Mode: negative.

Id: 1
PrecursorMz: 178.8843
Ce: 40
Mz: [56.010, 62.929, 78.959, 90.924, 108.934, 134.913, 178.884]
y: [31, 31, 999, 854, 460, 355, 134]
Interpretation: Likely inorganic or metal-containing ion. (p = 0.80) The spectrum may be mixed. It comes off at 15.6 min.

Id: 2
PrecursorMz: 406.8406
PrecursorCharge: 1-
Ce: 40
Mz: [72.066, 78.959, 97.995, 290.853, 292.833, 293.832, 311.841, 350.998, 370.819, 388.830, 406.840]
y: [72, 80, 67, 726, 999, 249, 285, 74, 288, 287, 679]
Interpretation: Likely inorganic or metal-containing ion. (p = 0.80). It comes off at 15.6 min.

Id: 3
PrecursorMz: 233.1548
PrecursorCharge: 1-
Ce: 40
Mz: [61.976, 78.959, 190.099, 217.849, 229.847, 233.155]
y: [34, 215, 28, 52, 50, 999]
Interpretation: Tentative composition C15H21O2-. It comes off at 15.6 min.

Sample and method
Mass spectrometer: Thermo Q Exactive HF-X Orbitrap
Study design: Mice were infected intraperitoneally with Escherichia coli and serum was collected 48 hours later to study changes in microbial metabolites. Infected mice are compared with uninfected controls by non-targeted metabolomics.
Run type: pooled QC
Method: negative ion data-dependent MS/MS
Sample: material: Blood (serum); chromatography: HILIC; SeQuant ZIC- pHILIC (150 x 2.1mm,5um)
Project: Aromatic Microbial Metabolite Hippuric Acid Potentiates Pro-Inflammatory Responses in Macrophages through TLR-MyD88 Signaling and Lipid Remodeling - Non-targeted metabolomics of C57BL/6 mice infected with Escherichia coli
